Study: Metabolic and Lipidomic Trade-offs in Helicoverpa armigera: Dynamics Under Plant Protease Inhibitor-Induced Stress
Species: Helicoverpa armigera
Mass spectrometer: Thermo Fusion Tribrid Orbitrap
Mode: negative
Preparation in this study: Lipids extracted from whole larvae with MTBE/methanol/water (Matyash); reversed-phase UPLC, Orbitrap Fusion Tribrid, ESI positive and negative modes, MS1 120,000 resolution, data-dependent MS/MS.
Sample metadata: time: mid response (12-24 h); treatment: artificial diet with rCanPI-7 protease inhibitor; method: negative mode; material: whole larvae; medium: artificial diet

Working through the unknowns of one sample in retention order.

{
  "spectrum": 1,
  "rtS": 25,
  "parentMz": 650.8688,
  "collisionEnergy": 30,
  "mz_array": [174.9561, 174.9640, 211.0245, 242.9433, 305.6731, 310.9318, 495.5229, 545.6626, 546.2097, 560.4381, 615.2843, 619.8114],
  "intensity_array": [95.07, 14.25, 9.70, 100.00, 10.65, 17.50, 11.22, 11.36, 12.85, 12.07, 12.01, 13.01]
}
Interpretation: Likely inorganic or metal-containing ion. A better scan would help confirm this. Estimated probability 0.78.

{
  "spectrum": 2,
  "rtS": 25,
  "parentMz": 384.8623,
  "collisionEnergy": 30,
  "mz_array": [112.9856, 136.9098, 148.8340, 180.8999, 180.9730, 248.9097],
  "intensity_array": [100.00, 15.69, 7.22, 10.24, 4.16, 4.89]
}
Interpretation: Likely inorganic or metal-containing ion. Estimated probability 0.80. The spectrum may be mixed.

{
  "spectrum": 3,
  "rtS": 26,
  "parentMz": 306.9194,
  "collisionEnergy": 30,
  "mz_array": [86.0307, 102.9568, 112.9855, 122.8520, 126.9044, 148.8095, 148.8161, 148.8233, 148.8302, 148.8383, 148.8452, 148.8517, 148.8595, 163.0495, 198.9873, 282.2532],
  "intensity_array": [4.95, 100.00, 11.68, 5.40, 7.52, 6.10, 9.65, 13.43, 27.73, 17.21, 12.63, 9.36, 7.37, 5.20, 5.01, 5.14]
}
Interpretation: Likely inorganic or metal-containing ion. Estimated probability 0.80.

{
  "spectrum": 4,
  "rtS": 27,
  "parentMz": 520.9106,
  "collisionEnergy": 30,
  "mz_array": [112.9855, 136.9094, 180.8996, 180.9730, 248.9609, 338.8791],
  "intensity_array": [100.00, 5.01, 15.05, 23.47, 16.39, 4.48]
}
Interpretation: Likely inorganic or metal-containing ion. Estimated probability 0.80.

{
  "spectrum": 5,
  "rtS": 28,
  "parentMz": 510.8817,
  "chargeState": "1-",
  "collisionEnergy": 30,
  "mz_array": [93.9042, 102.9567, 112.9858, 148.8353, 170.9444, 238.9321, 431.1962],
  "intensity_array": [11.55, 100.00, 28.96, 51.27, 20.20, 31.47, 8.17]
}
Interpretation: Likely inorganic or metal-containing ion. Estimated probability 0.80.

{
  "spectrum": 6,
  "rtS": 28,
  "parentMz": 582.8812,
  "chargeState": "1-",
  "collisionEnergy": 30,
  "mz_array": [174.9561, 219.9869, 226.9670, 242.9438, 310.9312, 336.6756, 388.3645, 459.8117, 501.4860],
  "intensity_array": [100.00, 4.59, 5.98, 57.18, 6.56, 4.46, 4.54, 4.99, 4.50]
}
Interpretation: Likely inorganic or metal-containing ion. Estimated probability 0.80.

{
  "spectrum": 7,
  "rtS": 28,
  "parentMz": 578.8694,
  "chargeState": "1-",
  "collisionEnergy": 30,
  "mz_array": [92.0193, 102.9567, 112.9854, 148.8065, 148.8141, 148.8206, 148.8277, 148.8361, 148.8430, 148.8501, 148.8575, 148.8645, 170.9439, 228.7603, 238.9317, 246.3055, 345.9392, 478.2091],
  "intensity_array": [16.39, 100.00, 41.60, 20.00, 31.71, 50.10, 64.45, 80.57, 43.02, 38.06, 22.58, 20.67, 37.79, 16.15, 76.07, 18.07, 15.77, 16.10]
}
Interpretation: Likely inorganic or metal-containing ion. Estimated probability 0.80.

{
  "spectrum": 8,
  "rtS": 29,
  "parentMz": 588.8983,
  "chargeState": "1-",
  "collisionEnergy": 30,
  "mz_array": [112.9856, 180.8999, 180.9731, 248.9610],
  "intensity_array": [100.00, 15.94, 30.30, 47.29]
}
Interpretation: Likely inorganic or metal-containing ion. Estimated probability 0.80.

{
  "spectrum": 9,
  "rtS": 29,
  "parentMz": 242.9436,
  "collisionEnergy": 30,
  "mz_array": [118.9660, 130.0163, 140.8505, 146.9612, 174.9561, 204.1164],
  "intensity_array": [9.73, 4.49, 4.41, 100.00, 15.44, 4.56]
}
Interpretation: Likely inorganic or metal-containing ion. A better scan would help confirm this. Estimated probability 0.78.

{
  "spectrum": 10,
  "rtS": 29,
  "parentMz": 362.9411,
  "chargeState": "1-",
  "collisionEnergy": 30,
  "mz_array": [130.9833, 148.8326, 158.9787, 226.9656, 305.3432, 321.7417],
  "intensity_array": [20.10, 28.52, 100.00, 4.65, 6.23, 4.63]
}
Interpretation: Likely inorganic or metal-containing ion. Estimated probability 0.80.

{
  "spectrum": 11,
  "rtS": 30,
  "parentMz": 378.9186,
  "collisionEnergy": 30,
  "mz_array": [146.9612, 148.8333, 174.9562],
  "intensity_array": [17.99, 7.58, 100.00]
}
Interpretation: Likely inorganic or metal-containing ion. A better scan would help confirm this. Estimated probability 0.78.

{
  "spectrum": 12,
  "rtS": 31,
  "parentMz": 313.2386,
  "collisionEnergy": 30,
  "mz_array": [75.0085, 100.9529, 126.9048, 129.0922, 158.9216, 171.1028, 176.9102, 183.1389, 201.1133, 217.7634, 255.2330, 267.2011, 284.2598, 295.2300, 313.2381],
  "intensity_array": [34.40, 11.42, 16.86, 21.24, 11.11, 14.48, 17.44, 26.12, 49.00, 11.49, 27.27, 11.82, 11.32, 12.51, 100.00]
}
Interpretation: C18H33O4-; most likely C18H34O4 as [M-H]-. No structure assigned. Estimated probability 0.75.
Peak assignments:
  75.0085 C2H3O3-
  129.0922 C7H13O2-
  171.1028 C9H15O3-
  183.1389 C11H19O2-
  201.1133 C10H17O4-
  255.2330 C16H31O2-
  313.2381 precursor

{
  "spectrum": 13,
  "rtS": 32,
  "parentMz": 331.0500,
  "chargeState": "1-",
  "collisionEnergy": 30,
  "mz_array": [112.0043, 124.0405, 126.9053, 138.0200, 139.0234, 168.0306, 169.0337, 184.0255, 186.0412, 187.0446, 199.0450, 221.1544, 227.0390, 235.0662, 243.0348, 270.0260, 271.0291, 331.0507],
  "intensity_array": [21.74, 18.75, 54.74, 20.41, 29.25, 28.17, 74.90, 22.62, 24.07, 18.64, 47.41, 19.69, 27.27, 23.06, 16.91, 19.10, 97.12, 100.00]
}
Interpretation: Precursor loses C2H4O2 to 271.0291.

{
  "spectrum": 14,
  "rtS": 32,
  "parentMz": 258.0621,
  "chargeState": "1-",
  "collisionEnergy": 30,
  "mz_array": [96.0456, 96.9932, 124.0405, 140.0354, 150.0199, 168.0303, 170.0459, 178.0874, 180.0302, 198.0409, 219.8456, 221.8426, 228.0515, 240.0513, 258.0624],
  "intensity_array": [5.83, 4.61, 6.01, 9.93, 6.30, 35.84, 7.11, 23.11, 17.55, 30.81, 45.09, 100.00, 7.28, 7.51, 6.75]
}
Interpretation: Composition C10H12NO7-; not identified further. Some main peaks are unassigned, so the spectrum may be mixed. The spectrum may be mixed.

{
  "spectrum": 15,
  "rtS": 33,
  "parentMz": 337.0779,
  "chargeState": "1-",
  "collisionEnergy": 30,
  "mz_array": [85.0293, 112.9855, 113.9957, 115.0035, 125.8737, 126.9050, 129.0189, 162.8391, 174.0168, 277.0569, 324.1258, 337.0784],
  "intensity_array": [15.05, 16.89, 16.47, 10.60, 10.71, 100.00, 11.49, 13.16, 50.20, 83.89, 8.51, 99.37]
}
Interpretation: Composition C12H17O11-; not identified further. Estimated probability 0.98.
Peak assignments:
  85.0293 C4H5O2-
  113.9957 C4H2O4-•
  115.0035 C4H3O4-
  129.0189 C5H5O4-
  174.0168 C6H6O6-•
  277.0569 C10H13O9-
  337.0784 precursor

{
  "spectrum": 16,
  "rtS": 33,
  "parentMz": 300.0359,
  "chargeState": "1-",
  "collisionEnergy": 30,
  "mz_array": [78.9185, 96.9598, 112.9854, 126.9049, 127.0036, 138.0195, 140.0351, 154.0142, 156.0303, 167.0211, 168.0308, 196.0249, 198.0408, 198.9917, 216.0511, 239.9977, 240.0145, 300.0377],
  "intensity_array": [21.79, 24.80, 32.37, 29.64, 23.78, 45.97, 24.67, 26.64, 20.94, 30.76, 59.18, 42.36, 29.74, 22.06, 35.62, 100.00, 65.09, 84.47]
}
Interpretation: Precursor loses C2H4O2 to 240.0145.

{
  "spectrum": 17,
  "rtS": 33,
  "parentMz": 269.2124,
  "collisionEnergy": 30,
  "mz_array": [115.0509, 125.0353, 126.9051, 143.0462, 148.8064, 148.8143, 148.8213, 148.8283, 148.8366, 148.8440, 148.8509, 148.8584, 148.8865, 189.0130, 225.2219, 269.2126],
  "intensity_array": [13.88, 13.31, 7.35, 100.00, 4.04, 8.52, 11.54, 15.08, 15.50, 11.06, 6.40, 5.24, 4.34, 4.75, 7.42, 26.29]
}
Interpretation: Likely inorganic or metal-containing ion. A better scan would help confirm this. Estimated probability 0.78. The spectrum may be mixed.

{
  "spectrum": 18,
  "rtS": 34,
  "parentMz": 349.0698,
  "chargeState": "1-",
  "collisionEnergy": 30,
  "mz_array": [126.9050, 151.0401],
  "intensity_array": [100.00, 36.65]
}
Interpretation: C14H18ClO8-; most likely C14H18O8 as [M+Cl]-. No structure assigned. Some main peaks are unassigned, so the spectrum may be mixed.

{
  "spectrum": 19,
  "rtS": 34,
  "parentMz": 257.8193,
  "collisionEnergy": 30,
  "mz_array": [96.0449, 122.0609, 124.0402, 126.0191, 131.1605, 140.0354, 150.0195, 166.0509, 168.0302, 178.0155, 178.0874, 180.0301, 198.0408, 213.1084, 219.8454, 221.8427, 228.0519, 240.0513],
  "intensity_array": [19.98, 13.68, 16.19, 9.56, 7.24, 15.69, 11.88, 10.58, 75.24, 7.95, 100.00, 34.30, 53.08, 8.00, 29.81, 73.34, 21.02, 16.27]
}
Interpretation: Likely inorganic or metal-containing ion. A better scan would help confirm this. Estimated probability 0.78. The spectrum may be mixed.

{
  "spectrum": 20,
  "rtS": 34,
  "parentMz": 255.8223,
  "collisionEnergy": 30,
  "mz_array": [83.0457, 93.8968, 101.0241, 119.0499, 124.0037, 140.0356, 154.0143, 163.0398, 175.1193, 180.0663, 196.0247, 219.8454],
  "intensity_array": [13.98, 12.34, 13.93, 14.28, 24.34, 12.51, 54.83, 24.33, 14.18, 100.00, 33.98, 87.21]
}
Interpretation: Likely inorganic or metal-containing ion. A better scan would help confirm this. Estimated probability 0.78. The spectrum may be mixed.

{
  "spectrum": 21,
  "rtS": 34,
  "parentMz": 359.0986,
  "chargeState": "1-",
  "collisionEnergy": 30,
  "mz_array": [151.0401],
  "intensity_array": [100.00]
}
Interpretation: Tentatively COC(=O)c1ccc(OC2OC(CO)C(O)C(O)C2O)cc1 or a related isomer (C14H18O8, [M+HCOO]-). Class: Organooxygen compounds. Estimated probability 0.51.
Peak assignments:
  151.0401 C8H7O3-
Chance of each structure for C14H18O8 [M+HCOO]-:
  COC(=O)c1ccc(OC2OC(CO)C(O)C(O)C2O)cc1 (0.51)
  COC(=O)c1cccc(OC2OC(CO)C(O)C(O)C2O)c1 (0.03)
  not listed (0.46)

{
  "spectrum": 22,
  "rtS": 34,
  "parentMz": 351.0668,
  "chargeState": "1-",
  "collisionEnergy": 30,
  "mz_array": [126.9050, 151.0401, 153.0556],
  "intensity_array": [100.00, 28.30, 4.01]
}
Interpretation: Tentative composition C14H18ClO8-. What was isolated is the M+2 isotope of that ion.

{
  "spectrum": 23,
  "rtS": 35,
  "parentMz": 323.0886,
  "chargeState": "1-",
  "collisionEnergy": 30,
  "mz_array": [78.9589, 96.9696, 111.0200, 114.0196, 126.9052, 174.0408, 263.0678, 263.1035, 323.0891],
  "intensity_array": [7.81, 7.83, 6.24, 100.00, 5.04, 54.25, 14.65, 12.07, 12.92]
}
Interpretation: Precursor loses C2H4O2 to 263.0678. Tentative formulas, best first: C14H15N2O7- 0.86. If right, neutral C14H16N2O7, [M-H]-. If C14H15N2O7-: fragment formulas: 263.0678 C12H11N2O5-, 174.0408 C6H8NO5-, 114.0196 C4H4NO3-, 111.0200 C4H3N2O2-.

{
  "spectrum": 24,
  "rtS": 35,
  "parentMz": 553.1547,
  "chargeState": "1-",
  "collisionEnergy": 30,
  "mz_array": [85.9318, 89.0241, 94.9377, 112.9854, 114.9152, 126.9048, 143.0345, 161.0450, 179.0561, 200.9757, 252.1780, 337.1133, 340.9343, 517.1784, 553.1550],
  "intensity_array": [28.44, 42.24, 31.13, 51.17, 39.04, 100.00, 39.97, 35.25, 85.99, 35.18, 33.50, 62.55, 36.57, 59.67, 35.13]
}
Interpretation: Tentative composition C19H34ClO16-. Estimated probability 0.60.
Peak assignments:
  89.0241 C3H5O3-
  143.0345 C6H7O4-
  161.0450 C6H9O5-
  179.0561 C6H11O6-
  337.1133 C13H21O10-
  517.1784 C19H33O16-
  553.1550 precursor

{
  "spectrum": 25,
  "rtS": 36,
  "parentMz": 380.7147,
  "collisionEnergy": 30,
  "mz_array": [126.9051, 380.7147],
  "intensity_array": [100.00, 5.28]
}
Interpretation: Likely inorganic or metal-containing ion. A better scan would help confirm this. Estimated probability 0.78.
